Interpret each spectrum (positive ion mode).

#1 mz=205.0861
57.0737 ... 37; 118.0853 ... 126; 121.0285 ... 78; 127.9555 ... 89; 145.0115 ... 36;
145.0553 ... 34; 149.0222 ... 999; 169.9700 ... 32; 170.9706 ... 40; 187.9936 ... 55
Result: Mass differences fit C4H8 to 149.0222. Fragment formulas: 149.0222 C8H5O3+, 121.0285 C7H5O2+. Likely Monobutyl phthalate, CCCCOC(=O)c1ccccc1C(=O)O or a close isomer (C12H14O4, [M+H-H2O]+). Estimated probability 0.80. Elutes at 8 s.
Candidates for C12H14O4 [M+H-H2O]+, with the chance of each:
  Monobutyl phthalate, CCCCOC(=O)c1ccccc1C(=O)O, p=38%
  not listed, p=62%

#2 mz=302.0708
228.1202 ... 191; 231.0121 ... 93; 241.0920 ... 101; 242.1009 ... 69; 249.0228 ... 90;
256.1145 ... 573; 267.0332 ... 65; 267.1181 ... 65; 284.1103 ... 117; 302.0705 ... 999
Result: Mass differences fit H2O + NH3 to 267.0332. Elutes at 22 s.

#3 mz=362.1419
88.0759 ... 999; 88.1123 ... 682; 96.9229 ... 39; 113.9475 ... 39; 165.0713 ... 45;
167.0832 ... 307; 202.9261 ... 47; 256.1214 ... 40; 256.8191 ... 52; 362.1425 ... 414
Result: Fragments with one fitting formula: 88.1123 C5H14N+, 88.0759 C4H10NO+. Elutes at 22 s.

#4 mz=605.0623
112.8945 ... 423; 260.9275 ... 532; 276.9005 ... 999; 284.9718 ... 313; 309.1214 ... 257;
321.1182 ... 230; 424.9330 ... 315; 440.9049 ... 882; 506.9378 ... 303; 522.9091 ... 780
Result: Likely inorganic or metal-containing ion. Estimated probability 0.80. Elutes at 22 s.

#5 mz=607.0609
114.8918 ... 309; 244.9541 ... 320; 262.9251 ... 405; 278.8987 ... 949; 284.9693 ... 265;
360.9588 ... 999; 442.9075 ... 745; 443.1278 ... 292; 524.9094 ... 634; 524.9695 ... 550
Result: Likely inorganic or metal-containing ion. Estimated probability 0.80. Elutes at 22 s.

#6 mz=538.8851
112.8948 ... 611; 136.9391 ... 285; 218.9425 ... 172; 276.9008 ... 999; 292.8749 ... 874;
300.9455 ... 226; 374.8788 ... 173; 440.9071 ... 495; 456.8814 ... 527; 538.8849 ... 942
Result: Likely inorganic or metal-containing ion. Estimated probability 0.80. Elutes at 25 s.

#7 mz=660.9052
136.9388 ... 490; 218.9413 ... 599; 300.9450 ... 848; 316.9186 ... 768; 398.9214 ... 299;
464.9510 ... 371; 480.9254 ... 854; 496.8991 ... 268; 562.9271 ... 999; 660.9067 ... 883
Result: Likely inorganic or metal-containing ion. Estimated probability 0.80. Elutes at 26 s.

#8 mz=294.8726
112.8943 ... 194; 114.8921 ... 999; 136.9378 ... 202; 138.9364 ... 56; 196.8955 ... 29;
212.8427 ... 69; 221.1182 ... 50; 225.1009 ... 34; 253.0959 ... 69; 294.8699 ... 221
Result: Likely inorganic or metal-containing ion. Estimated probability 0.80. Elutes at 26 s.

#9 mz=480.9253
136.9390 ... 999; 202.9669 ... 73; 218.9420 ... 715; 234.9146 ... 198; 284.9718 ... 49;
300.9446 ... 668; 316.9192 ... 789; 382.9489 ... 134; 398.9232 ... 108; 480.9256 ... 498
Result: Likely inorganic or metal-containing ion. Estimated probability 0.80. Elutes at 27 s.

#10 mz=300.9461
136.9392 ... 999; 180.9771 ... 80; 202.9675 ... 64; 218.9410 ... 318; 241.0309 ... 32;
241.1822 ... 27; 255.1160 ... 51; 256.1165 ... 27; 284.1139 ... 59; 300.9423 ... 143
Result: Likely inorganic or metal-containing ion. Estimated probability 0.80. Elutes at 30 s.

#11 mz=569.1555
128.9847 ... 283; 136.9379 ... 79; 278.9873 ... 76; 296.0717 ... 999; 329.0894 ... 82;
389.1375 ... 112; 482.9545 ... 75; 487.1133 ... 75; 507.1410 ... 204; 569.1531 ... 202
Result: Ranked ion formulas (unconfirmed): C26H30KN2O10+ 0.10. Elutes at 31 s.

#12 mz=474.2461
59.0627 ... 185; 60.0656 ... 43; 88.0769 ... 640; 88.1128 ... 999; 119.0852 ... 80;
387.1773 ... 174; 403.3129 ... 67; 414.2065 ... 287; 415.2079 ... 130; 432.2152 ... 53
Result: Fragments with one fitting formula: 119.0852 C9H11+, 88.1128 C5H14N+. Elutes at 35 s.

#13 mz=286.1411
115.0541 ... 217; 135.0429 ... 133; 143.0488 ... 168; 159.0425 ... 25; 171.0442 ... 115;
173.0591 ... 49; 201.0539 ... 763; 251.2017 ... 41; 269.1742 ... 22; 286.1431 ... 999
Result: Fragments with one fitting formula: 115.0541 C9H7+. Ranked ion formulas (unconfirmed): C12H20N3O5+ 0.21. Elutes at 39 s.

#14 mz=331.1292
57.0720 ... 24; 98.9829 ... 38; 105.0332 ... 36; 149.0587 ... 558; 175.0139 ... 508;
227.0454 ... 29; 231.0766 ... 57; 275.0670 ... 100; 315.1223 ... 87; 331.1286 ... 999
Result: Ranked ion formulas (unconfirmed): C17H19N2O5+ 0.52; C15H24O6P+ 0.10. If right, neutral C17H18N2O5, [M+H]+. Under C17H19N2O5+: peaks explained: 275.0670 C13H11N2O5+, 231.0766 C12H11N2O3+, 227.0454 C12H7N2O3+, 149.0587 C9H9O2+, 105.0332 C7H5O+. Elutes at 42 s.

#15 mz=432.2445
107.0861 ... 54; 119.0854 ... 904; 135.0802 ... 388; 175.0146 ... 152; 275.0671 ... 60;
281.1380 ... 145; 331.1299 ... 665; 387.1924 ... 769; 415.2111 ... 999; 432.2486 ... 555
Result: Fragments with one fitting formula: 119.0854 C9H11+, 107.0861 C8H11+. Elutes at 44 s.

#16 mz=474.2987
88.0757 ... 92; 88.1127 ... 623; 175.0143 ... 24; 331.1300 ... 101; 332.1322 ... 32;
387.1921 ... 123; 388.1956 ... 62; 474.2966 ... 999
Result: Fragments with one fitting formula: 88.1127 C5H14N+, 88.0757 C4H10NO+. Ranked ion formulas (unconfirmed): C24H45NO6P+ 0.47. Elutes at 48 s.

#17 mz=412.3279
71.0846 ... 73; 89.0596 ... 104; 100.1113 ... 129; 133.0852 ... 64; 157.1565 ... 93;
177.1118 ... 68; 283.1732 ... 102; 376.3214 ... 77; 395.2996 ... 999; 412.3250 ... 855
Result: Mass differences fit NH3 to 395.2996. Main product ions: 395.2996 C20H43O7+, 283.1732 C12H27O7+, 177.1118 C8H17O4+, 133.0852 C6H13O3+, 89.0596 C4H9O2+, 71.0846 C5H11+. Tentatively CCCCCCCCOCCOCCOCCOCCOCCOCCO (C20H42O7, [M+NH4]+). Estimated probability 0.55. Elutes at 50 s.
Candidates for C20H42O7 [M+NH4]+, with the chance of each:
  CCCCCCCCOCCOCCOCCOCCOCCOCCO, p=55%
  not listed, p=45%

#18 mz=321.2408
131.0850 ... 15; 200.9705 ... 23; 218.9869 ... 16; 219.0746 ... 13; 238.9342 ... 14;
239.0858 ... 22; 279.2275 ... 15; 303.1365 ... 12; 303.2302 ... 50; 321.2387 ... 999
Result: Mass differences fit H2O to 303.2302, C2H2O to 279.2275. Fragments with one fitting formula: 131.0850 C10H11+. Elutes at 53 s.

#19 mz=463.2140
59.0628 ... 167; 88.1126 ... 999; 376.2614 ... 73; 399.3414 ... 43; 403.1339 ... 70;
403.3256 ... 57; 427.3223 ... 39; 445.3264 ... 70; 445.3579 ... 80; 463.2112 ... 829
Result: Fragments with one fitting formula: 88.1126 C5H14N+. Ranked ion formulas (unconfirmed): C24H32KN4O3+ 0.43. Elutes at 58 s.

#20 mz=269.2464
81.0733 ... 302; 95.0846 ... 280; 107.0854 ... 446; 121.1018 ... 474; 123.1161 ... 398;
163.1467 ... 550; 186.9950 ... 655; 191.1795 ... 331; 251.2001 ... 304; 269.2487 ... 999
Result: Fragments with one fitting formula: 123.1161 C9H15+. Elutes at 62 s.

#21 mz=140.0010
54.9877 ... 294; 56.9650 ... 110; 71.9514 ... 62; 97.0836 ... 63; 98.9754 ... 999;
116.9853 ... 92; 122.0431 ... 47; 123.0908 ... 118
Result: Likely inorganic or metal-containing ion. Estimated probability 0.80. Elutes at 65 s.

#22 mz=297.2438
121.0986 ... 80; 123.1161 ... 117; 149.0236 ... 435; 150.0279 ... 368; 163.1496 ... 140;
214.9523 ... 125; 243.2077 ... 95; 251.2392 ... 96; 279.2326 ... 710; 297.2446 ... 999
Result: Mass differences fit H2O to 279.2326. Fragments with one fitting formula: 123.1161 C9H15+. Elutes at 65 s.

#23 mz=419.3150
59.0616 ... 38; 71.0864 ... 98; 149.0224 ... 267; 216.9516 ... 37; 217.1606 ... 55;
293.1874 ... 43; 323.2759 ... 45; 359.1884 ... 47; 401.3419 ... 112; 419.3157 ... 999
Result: Composition C26H43O4+; not identified further. A better scan would help confirm this. Elutes at 66 s.

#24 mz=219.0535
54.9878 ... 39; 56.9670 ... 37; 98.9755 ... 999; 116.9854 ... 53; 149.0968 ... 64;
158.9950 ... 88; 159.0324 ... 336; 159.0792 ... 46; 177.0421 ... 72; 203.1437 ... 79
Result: Likely metal adduct ion. Estimated probability 0.60. Elutes at 70 s.

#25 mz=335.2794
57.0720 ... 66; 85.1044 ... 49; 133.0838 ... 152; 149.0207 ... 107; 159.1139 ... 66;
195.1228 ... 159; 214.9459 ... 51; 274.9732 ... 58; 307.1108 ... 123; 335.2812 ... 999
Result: Ion formula probably C18H39O5+. Elutes at 75 s.

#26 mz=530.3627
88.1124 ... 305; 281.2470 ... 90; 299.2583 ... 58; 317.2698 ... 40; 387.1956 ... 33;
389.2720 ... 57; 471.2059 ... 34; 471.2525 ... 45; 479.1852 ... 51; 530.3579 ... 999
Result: Fragments with one fitting formula: 88.1124 C5H14N+. Ranked ion formulas (unconfirmed): C35H48NO3+ 0.15. Elutes at 77 s.

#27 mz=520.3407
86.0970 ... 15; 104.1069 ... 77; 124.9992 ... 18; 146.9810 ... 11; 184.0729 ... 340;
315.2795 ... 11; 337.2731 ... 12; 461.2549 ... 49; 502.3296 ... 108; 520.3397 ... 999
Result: Mass differences fit H2O to 502.3296. Tentatively the lipid LPC 18:2 (C26H50NO7P, [M+H]+). Estimated probability 0.57. Elutes at 91 s.

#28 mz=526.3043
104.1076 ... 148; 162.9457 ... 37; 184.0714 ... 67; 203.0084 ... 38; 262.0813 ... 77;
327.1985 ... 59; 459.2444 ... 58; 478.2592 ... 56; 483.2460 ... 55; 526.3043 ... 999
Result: Fragments with one fitting formula: 104.1076 C5H14NO+. Elutes at 98 s.

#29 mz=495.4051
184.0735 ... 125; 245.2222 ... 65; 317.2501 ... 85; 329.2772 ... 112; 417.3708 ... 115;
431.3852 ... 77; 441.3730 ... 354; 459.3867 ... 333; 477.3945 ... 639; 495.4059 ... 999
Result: Mass differences fit 3 H2O to 441.3730, CH2O2 + H2O to 431.3852. Elutes at 111 s.

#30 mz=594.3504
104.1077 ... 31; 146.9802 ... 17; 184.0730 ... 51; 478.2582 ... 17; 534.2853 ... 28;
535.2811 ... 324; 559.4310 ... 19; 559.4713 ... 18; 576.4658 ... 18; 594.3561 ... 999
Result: Fragments: 535.2811 C27H45NaO7P+, 104.1077 C5H14NO+. Likely the lipid LPC 22:4 (C30H54NO7P, [M+Na]+). Estimated probability 0.88. Elutes at 113 s.

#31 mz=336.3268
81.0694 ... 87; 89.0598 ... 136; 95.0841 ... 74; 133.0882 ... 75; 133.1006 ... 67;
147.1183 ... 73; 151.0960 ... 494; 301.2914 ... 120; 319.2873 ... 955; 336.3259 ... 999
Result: Main product ions: 95.0841 C7H11+, 81.0694 C6H9+. Ion formula probably C22H42NO+. Elutes at 114 s.

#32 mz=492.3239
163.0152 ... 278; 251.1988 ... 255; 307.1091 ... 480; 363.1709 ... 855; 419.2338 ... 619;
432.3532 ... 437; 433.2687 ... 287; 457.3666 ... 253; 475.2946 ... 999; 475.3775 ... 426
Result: Mass differences fit NH3 to 475.2946. Main product ions: 475.2946 C30H39N2O3+, 363.1709 C22H23N2O3+. Ion formula probably C30H42N3O3+. Estimated probability 0.80. Elutes at 120 s.

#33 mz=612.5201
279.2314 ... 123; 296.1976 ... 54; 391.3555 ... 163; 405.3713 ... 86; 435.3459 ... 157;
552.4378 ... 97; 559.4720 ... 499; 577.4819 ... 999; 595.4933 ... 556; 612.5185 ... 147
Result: Mass differences fit NH3 to 595.4933, H2O + NH3 to 577.4819. Peaks explained: 595.4933 C36H67O6+, 577.4819 C36H65O5+, 559.4720 C36H63O4+, 405.3713 C27H49O2+, 391.3555 C26H47O2+, 279.2314 C18H31O2+. Ion C36H70NO6+, likely [M+NH4]+ of C36H66O6; structure open. Estimated probability 0.85. Elutes at 133 s.

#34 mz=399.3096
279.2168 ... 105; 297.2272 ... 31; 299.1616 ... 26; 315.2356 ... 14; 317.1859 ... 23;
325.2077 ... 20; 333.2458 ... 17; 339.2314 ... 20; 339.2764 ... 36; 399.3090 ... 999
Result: Ion formula probably C21H44NaO5+. Another ion of the same compound would help confirm this. Elutes at 135 s.

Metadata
Organism or sample type: Homo sapiens
Study design: Serum lipidomics of patients with secondary progressive multiple sclerosis (SPMS) compared with benign multiple sclerosis (BMS). The aim is to find lipid biomarkers that distinguish SPMS from BMS. Pooled plasma, lipid standards and experiment pool runs serve as controls.
Preparation in this study: Serum lipid extraction.
Sample metadata: clinical group: benign multiple sclerosis; material: serum; method: LC-QTOF positive mode
Study: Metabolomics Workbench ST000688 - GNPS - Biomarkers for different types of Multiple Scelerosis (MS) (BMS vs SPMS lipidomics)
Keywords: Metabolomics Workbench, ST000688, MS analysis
